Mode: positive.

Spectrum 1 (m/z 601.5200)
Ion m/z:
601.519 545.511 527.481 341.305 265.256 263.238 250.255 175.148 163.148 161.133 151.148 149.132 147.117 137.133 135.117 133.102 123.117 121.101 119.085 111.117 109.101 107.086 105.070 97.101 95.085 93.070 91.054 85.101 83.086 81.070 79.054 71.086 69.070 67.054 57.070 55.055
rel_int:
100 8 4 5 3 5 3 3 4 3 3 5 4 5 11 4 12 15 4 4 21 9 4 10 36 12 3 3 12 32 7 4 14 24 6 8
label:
[C39H69O4+ (precursor)] - [C36H63O2+ loss of C3H6O2] [C21H41O3+] - [C18H31O+] - [C13H19+] [C12H19+] [C12H17+] [C11H19+] [C11H17+] [C11H15+] [C10H17+] [C10H15+] [C10H13+] [C9H15+] [C9H13+] [C9H11+] [C8H15+] [C8H13+] [C8H11+] [C8H9+] [C7H13+] [C7H11+] [C7H9+] [C7H7+] [C6H13+] [C6H11+] [C6H9+] [C6H7+] [C5H11+] [C5H9+] [C5H7+] [C4H9+] [C4H7+]
ID: C39H69O4+; most likely C39H70O5 as [M+H-H2O]+. No structure assigned. tR 18.5 min. Collision energy 32.

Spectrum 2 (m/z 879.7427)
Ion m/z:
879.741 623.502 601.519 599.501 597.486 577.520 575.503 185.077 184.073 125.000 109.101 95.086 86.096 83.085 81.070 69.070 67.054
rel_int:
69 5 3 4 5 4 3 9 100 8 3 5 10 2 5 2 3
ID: Fragments with one fitting formula: 95.086 C7H11+, 86.096 C5H12N+. No confident formula. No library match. tR 18.5 min. Collision energy 32.

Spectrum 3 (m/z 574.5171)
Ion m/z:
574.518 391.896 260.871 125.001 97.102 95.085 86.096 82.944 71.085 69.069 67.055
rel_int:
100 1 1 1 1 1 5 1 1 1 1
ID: Fragments with one fitting formula: 95.085 C7H11+, 86.096 C5H12N+, 71.085 C5H11+, 67.055 C5H7+. No confident formula. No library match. tR 18.5 min. Collision energy 32.

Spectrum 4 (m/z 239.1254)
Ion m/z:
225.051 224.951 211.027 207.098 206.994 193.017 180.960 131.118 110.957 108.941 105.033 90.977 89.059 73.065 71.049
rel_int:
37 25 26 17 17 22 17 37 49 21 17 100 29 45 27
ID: Fragments with one fitting formula: 131.118 C6H15N2O+, 89.059 C4H9O2+, 73.065 C4H9O+, 71.049 C4H7O+. No confident formula. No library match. The spectrum may be mixed. tR 18.5 min. Collision energy 32.

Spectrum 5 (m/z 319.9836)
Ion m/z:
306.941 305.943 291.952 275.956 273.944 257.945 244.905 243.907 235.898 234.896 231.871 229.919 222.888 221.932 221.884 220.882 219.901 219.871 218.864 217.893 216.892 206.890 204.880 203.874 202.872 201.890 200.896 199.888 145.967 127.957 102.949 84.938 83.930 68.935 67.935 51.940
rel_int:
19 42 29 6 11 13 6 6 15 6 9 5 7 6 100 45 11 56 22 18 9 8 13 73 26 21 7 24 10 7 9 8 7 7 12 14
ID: Reads as inorganic or metal-containing ion. tR 18.5 min. Collision energy 32.

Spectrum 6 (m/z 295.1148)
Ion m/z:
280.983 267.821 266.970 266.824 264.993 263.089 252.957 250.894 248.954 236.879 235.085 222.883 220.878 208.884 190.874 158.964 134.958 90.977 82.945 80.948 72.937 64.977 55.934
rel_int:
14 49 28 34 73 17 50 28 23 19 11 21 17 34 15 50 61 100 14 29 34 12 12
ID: Reads as inorganic or metal-containing ion. The spectrum may be mixed. tR 18.5 min. Collision energy 32.

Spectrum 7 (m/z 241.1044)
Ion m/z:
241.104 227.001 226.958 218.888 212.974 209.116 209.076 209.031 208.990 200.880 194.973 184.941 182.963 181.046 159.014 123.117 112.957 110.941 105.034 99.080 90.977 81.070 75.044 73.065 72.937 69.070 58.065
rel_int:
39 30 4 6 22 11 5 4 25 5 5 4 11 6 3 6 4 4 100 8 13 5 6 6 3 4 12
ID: Fragments with one fitting formula: 99.080 C6H11O+, 75.044 C3H7O2+, 73.065 C4H9O+, 58.065 C3H8N+. No confident formula. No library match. The spectrum may be mixed. tR 18.6 min. Collision energy 32.

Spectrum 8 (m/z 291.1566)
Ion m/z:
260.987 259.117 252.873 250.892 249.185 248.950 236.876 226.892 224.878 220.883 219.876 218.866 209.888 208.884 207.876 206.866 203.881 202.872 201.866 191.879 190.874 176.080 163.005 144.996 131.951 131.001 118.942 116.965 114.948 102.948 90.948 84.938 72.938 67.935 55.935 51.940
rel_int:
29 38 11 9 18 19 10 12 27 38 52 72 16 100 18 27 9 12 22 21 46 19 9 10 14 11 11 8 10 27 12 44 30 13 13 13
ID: Reads as inorganic or metal-containing ion. The spectrum may be mixed. tR 18.6 min. Collision energy 32.

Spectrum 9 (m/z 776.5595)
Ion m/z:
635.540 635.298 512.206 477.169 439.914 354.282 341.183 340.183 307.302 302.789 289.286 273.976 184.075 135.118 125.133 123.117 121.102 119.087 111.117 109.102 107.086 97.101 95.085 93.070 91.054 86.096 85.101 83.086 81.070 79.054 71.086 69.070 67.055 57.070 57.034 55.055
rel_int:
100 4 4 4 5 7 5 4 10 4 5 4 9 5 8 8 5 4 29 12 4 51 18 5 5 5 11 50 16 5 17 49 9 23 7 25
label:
[C43H71O3+] - - - - - - - - - - - - [C10H15+] [C9H17+] [C9H15+] [C9H13+] - [C8H15+] [C8H13+] [C8H11+] [C7H13+] [C7H11+] [C7H9+] [C7H7+] [C5H12N+] [C6H13+] [C6H11+] [C6H9+] [C6H7+] [C5H11+] [C5H9+] [C5H7+] [C4H9+] [C3H5O+] [C4H7+]
ID: Best ion formula, uncertain: C45H79NO7P+. tR 18.6 min. Collision energy 32.

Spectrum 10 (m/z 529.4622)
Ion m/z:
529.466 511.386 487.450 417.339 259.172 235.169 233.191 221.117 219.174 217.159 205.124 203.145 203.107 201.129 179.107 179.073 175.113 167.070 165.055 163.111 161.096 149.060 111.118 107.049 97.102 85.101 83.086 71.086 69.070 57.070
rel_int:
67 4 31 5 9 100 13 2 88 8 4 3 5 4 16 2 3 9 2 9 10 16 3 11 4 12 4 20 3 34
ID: Formula candidates: C35H61O3+, score 0.90. Top candidate: [M+H]+ of C35H60O3. If C35H61O3+: fragment formulas: 487.450 C33H59O2+, 235.169 C15H23O2+, 233.191 C16H25O+, 219.174 C15H23O+, 217.159 C15H21O+, 203.107 C13H15O2+, 201.129 C14H17O+, 179.107 C11H15O2+, 167.070 C9H11O3+, 163.111 C11H15O+, 161.096 C11H13O+, 149.060 C9H9O2+, 107.049 C7H7O+, 97.102 C7H13+, 85.101 C6H13+, 71.086 C5H11+, 57.070 C4H9+. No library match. tR 18.6 min. Collision energy 32.

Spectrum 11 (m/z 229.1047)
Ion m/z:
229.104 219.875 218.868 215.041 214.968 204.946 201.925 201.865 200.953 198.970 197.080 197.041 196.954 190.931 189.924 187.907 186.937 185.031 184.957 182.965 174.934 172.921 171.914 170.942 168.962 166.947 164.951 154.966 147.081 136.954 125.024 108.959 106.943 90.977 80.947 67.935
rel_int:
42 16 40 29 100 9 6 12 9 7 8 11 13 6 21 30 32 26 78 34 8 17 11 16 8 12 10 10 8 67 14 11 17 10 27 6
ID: Reads as inorganic or metal-containing ion. The spectrum may be mixed. tR 18.7 min. Collision energy 32.

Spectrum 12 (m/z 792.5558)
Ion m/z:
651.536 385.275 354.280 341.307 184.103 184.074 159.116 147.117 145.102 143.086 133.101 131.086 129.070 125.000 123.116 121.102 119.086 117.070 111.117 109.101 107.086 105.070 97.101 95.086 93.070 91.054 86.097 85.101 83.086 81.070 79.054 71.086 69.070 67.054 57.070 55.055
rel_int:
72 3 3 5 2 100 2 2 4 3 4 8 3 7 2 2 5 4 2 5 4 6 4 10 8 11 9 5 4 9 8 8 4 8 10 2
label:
[C43H71O4+] - - - - [C5H15NO4P+] - - [C11H13+] - - [C10H11+] - [C2H6O4P+] - - [C9H11+] [C9H9+] - [C8H13+] [C8H11+] [C8H9+] [C7H13+] [C7H11+] [C7H9+] [C7H7+] [C5H12N+] [C6H13+] - [C6H9+] [C6H7+] [C5H11+] - [C5H7+] [C4H9+] -
ID: Best ion formula, uncertain: C45H79NO8P+. tR 18.7 min. Collision energy 32.

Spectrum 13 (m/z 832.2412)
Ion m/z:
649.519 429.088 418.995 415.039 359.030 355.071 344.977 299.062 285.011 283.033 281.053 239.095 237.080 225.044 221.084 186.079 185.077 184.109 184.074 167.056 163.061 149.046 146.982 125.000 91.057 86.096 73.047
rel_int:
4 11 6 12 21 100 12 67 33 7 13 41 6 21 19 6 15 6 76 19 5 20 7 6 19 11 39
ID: Fragments with one fitting formula: 149.046 C6H5N4O+, 86.096 C5H12N+. No confident formula. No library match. tR 18.7 min. Collision energy 32.

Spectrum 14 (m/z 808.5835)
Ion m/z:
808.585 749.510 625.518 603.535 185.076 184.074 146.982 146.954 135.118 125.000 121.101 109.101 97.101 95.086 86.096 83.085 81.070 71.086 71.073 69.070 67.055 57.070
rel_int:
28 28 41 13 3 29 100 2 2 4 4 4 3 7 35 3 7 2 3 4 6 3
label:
[C44H84NNaO8P+ (precursor)] [C41H75NaO8P+ loss of C3H9N] - [C39H71O4+] - - [C2H5NaO4P+] - - - - [C8H13+] - [C7H11+] [C5H12N+] - [C6H9+] - - [C5H9+] [C5H7+] -
ID: C44H84NNaO8P+; most likely C44H84NO8P as [M+Na]+. No structure assigned. Likely class: Glycerophospholipids. tR 18.8 min. Collision energy 32.

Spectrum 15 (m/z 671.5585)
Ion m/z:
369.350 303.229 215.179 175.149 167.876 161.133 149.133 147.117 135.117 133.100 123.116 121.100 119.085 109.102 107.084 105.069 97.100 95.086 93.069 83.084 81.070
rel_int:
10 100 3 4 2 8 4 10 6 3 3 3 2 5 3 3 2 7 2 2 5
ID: Fragments with one fitting formula: 161.133 C12H17+, 147.117 C11H15+, 135.117 C10H15+, 109.102 C8H13+, 95.086 C7H11+. No confident formula. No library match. The spectrum may be mixed. tR 18.8 min. Collision energy 32.

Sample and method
Acquired on: Thermo Q Exactive HF-X Orbitrap
Run type: pooled QC
Sample metadata: chromatography: Reversed phase; Acquity UPLC HSS T3 C18 (100 x 2.1mm, 1.8um); material: Seminal plasma
Data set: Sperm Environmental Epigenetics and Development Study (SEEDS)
